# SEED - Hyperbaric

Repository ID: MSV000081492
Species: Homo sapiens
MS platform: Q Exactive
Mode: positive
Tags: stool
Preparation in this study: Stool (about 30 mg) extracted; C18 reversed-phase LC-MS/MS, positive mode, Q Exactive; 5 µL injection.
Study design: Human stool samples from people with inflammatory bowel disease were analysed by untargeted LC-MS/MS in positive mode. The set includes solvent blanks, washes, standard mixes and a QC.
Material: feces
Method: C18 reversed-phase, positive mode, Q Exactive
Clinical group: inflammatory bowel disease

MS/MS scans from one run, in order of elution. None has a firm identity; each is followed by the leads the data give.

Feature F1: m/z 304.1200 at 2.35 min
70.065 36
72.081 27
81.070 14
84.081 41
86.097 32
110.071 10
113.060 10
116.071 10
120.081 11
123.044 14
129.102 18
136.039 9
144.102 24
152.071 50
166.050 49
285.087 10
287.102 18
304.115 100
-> Low-mass fragments fit 152.071 C8H10NO2+, 144.102 C7H14NO2+, 123.044 C7H7O2+, 120.081 C8H10N+, 116.071 C5H10NO2+, 113.060 C6H9O2+, 110.071 C5H8N3+, 86.097 C5H12N+, 84.081 C5H10N+, 81.070 C6H9+, 72.081 C4H10N+, 70.065 C4H8N+. Often a marker: 120.081 (phenylalanine immonium), 110.071 (histidine immonium), 86.097 (leucine or isoleucine immonium); isomers are possible. Tentative formulas, best first: C13H22NO5S+ 0.13.

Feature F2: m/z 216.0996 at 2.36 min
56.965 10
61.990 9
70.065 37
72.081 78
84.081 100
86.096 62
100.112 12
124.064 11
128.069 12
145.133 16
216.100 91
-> Tentative composition C11H15NNaO2+.
Ranked candidates for C11H15NO2 [M+Na]+: Heliamine, COc1cc2c(cc1OC)CNCC2, p=16%; none of these, p=84%
Fragment ions: 216.100 precursor; 86.096 C5H12N+; 84.081 C5H10N+; 72.081 C4H10N+; 70.065 C4H8N+

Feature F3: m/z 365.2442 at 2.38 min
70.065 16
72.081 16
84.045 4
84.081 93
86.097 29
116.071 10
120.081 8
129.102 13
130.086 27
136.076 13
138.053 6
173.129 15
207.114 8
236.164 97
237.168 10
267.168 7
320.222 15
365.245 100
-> Neutral losses: CH3NO to 320.222. Low-mass fragments fit 173.129 C8H17N2O2+, 136.076 C8H10NO+, 130.086 C6H12NO2+, 129.102 C6H13N2O+, 120.081 C8H10N+, 116.071 C5H10NO2+, 86.097 C5H12N+, 84.081 C5H10N+, 72.081 C4H10N+, 70.065 C4H8N+. Often a marker: 86.097 (leucine or isoleucine immonium), 84.081 (lysine or pipecolate immonium), 70.065 (proline immonium); isomers are possible. Tentative formulas, best first: C20H33N2O4+ 0.30.

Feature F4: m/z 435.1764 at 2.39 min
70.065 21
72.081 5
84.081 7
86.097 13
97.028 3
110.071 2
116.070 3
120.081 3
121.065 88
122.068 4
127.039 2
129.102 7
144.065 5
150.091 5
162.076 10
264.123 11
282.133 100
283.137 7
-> Tentative formulas, best first: C21H27N2O8+ 0.68. If right, neutral C21H26N2O8, [M+H]+. Assuming C21H27N2O8+: fragments: 282.133 C14H20NO5+, 264.123 C14H18NO4+, 162.076 C6H12NO4+, 150.091 C9H12NO+, 144.065 C6H10NO3+, 129.102 C6H13N2O+, 121.065 C8H9O+, 86.097 C5H12N+, 84.081 C5H10N+, 72.081 C4H10N+, 70.065 C4H8N+.

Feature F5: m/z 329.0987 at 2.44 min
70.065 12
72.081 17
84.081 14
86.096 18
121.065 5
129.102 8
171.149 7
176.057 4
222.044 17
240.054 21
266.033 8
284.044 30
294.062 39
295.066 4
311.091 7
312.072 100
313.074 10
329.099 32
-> Neutral losses: NH3 to 312.072, H2O + NH3 to 294.062. Low-mass fragments fit 129.102 C6H13N2O+, 86.096 C5H12N+, 84.081 C5H10N+, 72.081 C4H10N+, 70.065 C4H8N+. Often a marker: 86.096 (leucine or isoleucine immonium); isomers are possible.

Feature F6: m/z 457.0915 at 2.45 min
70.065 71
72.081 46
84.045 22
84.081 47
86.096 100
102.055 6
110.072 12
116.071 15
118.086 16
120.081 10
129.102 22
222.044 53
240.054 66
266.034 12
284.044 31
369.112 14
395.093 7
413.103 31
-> Neutral losses: CO2 to 413.103. Tentative formulas, best first: C18H21N2O10S+ 0.77. If right, neutral C18H20N2O10S, [M+H]+. Assuming C18H21N2O10S+: peaks explained: 413.103 C17H21N2O8S+, 395.093 C17H19N2O7S+, 369.112 C16H21N2O6S+, 284.044 C8H14NO8S+, 266.034 C8H12NO7S+, 240.054 C7H14NO6S+, 222.044 C7H12NO5S+, 129.102 C6H13N2O+, 120.081 C8H10N+, 118.086 C5H12NO2+, 116.071 C5H10NO2+, 102.055 C4H8NO2+, 86.096 C5H12N+, 84.081 C5H10N+, 84.045 C4H6NO+, 72.081 C4H10N+, 70.065 C4H8N+.

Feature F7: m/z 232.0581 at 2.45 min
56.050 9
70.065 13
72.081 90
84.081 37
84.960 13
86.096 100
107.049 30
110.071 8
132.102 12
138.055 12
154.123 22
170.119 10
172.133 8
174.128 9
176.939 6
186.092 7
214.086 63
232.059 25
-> Composition C10H11NNaO4+; not identified further. Another ion of the same compound would help confirm this.

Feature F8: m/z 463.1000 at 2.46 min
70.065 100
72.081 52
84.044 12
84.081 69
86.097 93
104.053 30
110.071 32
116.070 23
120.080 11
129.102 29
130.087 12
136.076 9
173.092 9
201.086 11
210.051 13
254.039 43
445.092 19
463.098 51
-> Tentative composition C21H21ClFN4O3S+.
Fragment ions: 463.098 precursor; 201.086 C9H14FN2S+; 173.092 C7H13N2O3+; 136.076 C8H10NO+; 130.087 C6H12NO2+; 129.102 C6H13N2O+; 120.080 C8H10N+; 116.070 C5H10NO2+; 110.071 C5H8N3+; 104.053 C4H10NS+; 86.097 C5H12N+; 84.081 C5H10N+; 84.044 C4H6NO+; 72.081 C4H10N+; 70.065 C4H8N+

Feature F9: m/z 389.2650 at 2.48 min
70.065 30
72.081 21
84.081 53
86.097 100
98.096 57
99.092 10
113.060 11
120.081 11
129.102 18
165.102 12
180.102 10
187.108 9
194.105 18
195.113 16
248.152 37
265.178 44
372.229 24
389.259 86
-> Low-mass fragments fit 129.102 C6H13N2O+, 120.081 C8H10N+, 113.060 C6H9O2+, 99.092 C5H11N2+, 98.096 C6H12N+, 86.097 C5H12N+, 84.081 C5H10N+, 72.081 C4H10N+, 70.065 C4H8N+. Often a marker: 86.097 (leucine or isoleucine immonium), 84.081 (lysine or pipecolate immonium), 70.065 (proline immonium); isomers are possible.

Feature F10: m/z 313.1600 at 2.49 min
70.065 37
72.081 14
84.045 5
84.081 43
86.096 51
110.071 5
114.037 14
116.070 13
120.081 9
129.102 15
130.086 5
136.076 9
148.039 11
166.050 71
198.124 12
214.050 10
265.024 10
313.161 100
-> Low-mass fragments fit 130.086 C6H12NO2+, 129.102 C6H13N2O+, 120.081 C8H10N+, 116.070 C5H10NO2+, 110.071 C5H8N3+, 86.096 C5H12N+, 84.081 C5H10N+, 84.045 C4H6NO+, 72.081 C4H10N+, 70.065 C4H8N+. Often a marker: 86.096 (leucine or isoleucine immonium), 84.081 (lysine or pipecolate immonium), 70.065 (proline immonium); isomers are possible.

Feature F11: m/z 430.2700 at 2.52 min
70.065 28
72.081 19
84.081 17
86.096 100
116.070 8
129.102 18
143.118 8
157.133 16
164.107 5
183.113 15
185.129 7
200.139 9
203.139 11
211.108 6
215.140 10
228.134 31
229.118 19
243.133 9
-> Tentative formulas, best first: C24H36N3O4+ 0.58. If right, neutral C24H35N3O4, [M+H]+. Assuming C24H36N3O4+: main product ions: 243.133 C11H19N2O4+, 229.118 C10H17N2O4+, 228.134 C10H18N3O3+, 215.140 C10H19N2O3+, 211.108 C10H15N2O3+, 203.139 C9H19N2O3+, 200.139 C9H18N3O2+, 185.129 C9H17N2O2+, 183.113 C9H15N2O2+, 164.107 C10H14NO+, 157.133 C8H17N2O+, 143.118 C7H15N2O+, 129.102 C6H13N2O+, 116.070 C5H10NO2+, 86.096 C5H12N+, 84.081 C5H10N+, 72.081 C4H10N+, 70.065 C4H8N+.

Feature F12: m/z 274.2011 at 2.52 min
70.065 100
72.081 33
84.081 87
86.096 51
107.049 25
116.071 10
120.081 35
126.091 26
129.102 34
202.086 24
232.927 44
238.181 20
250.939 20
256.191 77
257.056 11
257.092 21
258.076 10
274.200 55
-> Likely formula C14H27NO4 ([M+H]+, ion C14H28NO4+).
Fragment ions: 274.200 precursor; 256.191 C14H26NO3+; 238.181 C14H24NO2+; 126.091 C7H12NO+; 120.081 C8H10N+; 116.071 C5H10NO2+; 107.049 C7H7O+; 86.096 C5H12N+; 84.081 C5H10N+; 72.081 C4H10N+; 70.065 C4H8N+

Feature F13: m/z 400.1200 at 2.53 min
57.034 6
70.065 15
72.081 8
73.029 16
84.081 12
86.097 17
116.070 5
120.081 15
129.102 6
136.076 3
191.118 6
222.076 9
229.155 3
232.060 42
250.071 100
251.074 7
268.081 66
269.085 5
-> Low-mass fragments fit 129.102 C6H13N2O+, 120.081 C8H10N+, 86.097 C5H12N+, 84.081 C5H10N+, 73.029 C3H5O2+, 72.081 C4H10N+, 70.065 C4H8N+, 57.034 C3H5O+. Often a marker: 120.081 (phenylalanine immonium), 86.097 (leucine or isoleucine immonium); isomers are possible.

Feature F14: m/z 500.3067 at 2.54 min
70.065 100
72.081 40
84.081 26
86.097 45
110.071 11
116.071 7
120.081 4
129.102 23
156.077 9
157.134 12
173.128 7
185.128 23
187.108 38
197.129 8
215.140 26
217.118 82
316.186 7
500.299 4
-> Tentative composition C23H42N5O7+.
Fragment ions: 316.186 C14H26N3O5+; 217.118 C9H17N2O4+; 215.140 C10H19N2O3+; 197.129 C10H17N2O2+; 187.108 C8H15N2O3+; 185.128 C9H17N2O2+; 173.128 C8H17N2O2+; 157.134 C8H17N2O+; 156.077 C6H10N3O2+; 129.102 C6H13N2O+; 120.081 C8H10N+; 116.071 C5H10NO2+; 110.071 C5H8N3+; 86.097 C5H12N+; 84.081 C5H10N+; 72.081 C4H10N+; 70.065 C4H8N+

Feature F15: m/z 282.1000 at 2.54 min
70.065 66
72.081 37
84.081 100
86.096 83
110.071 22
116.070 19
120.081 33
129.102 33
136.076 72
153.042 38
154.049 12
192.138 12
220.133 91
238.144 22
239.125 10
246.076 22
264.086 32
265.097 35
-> Tentative composition C12H17N3O3P+.
Fragment ions: 153.042 C3H10N2O3P+; 120.081 C8H10N+; 110.071 C5H8N3+; 86.096 C5H12N+; 84.081 C5H10N+; 72.081 C4H10N+; 70.065 C4H8N+
